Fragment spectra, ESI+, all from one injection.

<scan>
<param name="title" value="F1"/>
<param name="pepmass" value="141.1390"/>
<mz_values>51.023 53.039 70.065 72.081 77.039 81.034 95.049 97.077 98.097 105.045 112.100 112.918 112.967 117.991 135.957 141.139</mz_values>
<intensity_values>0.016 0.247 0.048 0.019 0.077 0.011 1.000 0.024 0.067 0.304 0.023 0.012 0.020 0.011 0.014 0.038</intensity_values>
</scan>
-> Likely formula C8H16N2 ([M+H]+, ion C8H17N2+). Some main peaks are unassigned, so the spectrum may be mixed. The spectrum may be mixed. It comes off at 10.1 min. CE 30.

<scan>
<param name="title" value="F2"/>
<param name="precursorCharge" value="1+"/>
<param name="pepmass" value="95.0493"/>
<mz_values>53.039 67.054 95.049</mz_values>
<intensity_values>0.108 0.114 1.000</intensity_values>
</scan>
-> Likely formula C6H6O ([M+H]+, ion C6H7O+). It comes off at 10.2 min. CE 30.
Possible structures for C6H6O [M+H]+ (probability): Phenol, Oc1ccccc1 (0.41); bicyclo[2.2.0]hex-5-en-2-one, O=C1CC2C=CC12 (0.04); something else (0.55)
Peak formulas, by exact mass: 53.039 = C4H5+ (C2H2O lost); 67.054 = C5H7+ (CO lost); 95.049 = C6H7O+ precursor

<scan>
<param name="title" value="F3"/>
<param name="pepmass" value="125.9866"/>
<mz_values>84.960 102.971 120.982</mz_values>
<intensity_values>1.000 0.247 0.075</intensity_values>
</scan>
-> Probably not a sample metabolite as such: calcium adduct ion, CaC3H4NO2+. It comes off at 10.1 min. CE 30.

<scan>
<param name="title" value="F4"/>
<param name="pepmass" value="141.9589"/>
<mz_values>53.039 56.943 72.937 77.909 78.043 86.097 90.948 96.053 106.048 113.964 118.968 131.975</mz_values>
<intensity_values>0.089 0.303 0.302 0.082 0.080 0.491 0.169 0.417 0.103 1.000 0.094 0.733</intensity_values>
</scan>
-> Reads as inorganic or metal-containing ion. The spectrum may be mixed. It comes off at 10.1 min. CE 30.

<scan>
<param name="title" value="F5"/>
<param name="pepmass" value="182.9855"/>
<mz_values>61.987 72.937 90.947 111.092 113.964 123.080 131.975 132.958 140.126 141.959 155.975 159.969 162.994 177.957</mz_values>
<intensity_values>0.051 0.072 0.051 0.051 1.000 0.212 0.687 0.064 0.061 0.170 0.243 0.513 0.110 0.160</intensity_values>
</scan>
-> Reads as inorganic or metal-containing ion. It comes off at 10.2 min. CE 30.

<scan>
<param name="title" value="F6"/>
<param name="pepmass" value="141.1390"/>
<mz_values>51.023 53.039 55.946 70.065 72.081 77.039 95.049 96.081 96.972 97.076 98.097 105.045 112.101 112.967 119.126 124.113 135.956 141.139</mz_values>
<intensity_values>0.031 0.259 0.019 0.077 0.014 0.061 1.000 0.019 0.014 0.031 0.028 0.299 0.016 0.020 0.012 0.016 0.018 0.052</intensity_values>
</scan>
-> Likely formula C8H16N2 ([M+H]+, ion C8H17N2+). Some main peaks are unassigned, so the spectrum may be mixed. The spectrum may be mixed. It comes off at 10.2 min. CE 30.

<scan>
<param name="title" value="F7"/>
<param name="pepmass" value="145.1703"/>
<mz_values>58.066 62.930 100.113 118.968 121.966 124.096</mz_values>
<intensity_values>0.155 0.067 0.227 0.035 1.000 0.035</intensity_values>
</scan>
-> Likely formula C8H20N2 ([M+H]+, ion C8H21N2+). Some main peaks are unassigned, so the spectrum may be mixed. The spectrum may be mixed. It comes off at 10.2 min. CE 30.

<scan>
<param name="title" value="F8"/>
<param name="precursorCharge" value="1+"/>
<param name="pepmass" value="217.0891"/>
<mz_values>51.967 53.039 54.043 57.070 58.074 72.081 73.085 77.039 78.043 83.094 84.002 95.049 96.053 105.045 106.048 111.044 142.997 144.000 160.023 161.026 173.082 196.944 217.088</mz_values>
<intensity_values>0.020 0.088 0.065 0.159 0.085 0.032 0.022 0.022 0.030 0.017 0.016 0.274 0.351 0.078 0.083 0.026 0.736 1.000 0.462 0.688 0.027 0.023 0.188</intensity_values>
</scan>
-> Probably not a sample metabolite as such: magnesium adduct ion, MgC4H16N3O4Na+. It comes off at 10.2 min. CE 30.

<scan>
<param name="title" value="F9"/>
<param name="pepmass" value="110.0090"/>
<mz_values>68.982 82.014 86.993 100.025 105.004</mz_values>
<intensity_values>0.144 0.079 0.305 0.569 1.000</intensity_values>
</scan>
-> Probably not a sample metabolite as such: magnesium adduct ion, MgC3H4NO2+. It comes off at 10.1 min. CE 30.

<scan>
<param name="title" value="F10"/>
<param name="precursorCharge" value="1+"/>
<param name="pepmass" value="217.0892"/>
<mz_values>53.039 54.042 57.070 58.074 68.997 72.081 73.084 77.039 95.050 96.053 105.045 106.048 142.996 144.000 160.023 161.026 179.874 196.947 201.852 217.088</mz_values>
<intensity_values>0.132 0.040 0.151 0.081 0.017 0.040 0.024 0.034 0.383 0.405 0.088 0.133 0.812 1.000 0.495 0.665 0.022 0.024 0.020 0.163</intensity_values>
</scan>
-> Probably not a sample metabolite as such: magnesium adduct ion, MgC4H16N3O4Na+. It comes off at 10.1 min. CE 30.

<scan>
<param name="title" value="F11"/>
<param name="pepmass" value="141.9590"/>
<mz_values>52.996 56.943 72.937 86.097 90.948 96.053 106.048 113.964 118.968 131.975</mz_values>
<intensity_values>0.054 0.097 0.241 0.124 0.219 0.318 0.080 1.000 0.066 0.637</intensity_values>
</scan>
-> Reads as inorganic or metal-containing ion. The spectrum may be mixed. It comes off at 10.2 min. CE 30.

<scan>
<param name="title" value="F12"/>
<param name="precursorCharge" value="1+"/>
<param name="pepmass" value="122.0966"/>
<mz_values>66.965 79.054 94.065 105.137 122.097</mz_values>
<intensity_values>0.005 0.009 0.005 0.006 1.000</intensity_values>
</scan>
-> Likely formula C8H11N ([M+H]+, ion C8H12N+). It comes off at 10.2 min. CE 30.
Possible structures for C8H11N [M+H]+ (probability): N-ethylaniline, CCNc1ccccc1 (0.26); 2-Ethylaniline, CCc1ccccc1N (0.04); something else (0.70)
Peak formulas, by exact mass: 79.054 = C6H7+ (C2H5N lost); 94.065 = C6H8N+ (C2H4 lost); 122.097 = C8H12N+ precursor

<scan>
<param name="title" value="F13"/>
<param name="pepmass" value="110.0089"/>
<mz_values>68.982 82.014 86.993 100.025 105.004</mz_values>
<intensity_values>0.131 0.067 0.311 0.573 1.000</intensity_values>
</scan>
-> Probably not a sample metabolite as such: magnesium adduct ion, MgC3H4NO2+. It comes off at 10.2 min. CE 30.

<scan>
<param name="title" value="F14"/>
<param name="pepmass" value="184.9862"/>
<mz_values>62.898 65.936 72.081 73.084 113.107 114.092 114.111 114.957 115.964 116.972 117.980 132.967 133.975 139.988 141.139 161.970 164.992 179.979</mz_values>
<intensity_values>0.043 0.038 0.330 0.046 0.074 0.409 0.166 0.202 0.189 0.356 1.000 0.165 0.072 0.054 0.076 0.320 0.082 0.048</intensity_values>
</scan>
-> Reads as inorganic or metal-containing ion. It comes off at 10.1 min. CE 30.

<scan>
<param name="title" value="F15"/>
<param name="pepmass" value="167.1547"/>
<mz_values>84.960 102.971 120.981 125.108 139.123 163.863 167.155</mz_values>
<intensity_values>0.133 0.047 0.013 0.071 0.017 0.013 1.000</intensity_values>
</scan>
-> Composition C10H19N2+; not identified further. This scan alone may not settle the call. It comes off at 10.2 min. CE 30.

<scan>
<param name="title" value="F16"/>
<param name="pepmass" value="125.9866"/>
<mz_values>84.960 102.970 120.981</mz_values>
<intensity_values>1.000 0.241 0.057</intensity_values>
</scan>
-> Probably not a sample metabolite as such: calcium adduct ion, CaC3H4NO2+. It comes off at 10.2 min. CE 30.

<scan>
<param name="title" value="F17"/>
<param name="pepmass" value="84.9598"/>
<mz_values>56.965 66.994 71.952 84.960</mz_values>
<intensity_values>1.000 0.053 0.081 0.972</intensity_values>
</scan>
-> Reads as inorganic or metal-containing ion. This scan alone may not settle the call. It comes off at 10.1 min. CE 30.

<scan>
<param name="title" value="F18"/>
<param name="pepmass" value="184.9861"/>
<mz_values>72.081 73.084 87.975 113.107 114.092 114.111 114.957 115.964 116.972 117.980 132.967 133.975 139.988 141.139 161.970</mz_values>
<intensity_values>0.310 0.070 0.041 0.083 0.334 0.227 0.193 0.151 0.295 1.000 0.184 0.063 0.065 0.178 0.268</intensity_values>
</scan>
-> Reads as inorganic or metal-containing ion. It comes off at 10.2 min. CE 30.

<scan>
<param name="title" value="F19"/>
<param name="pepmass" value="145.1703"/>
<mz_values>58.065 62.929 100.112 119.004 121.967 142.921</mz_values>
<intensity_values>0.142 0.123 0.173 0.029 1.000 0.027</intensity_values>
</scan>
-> Tentative composition C8H21N2+. Some main peaks are unassigned, so the spectrum may be mixed. The spectrum may be mixed. It comes off at 10.1 min. CE 30.

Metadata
Source: Homo sapiens
Instrument: Thermo Q Exactive Plus Orbitrap
Study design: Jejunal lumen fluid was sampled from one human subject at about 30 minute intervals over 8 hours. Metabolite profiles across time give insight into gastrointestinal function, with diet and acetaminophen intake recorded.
Time: time point 20
Method: HILIC, positive mode
Material: jejunum lumen supernatant
Sample: factor: Time point 20
Study: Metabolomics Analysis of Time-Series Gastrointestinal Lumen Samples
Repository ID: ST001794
